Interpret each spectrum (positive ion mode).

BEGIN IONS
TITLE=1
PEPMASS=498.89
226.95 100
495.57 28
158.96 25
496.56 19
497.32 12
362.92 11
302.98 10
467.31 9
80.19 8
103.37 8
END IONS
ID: Likely inorganic or metal-containing ion. This scan alone may not settle the call. Eluted at 11.2 min.

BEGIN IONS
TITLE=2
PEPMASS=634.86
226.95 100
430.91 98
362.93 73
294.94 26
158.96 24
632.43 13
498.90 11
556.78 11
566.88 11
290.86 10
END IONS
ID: Likely inorganic or metal-containing ion. This scan alone may not settle the call. Eluted at 10.8 min.

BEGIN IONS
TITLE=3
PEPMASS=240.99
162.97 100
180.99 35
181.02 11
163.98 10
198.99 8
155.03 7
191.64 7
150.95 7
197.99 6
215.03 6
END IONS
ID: Likely inorganic or metal-containing ion. This scan alone may not settle the call. Eluted at 1.1 min.

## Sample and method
Source: Cyanobacteria
Mass spectrometer: maXis
Preparation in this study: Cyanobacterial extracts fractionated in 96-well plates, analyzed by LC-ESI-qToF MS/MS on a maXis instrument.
Method: LC-ESI-qToF MS/MS, maXis
Project: Cyanobacteria
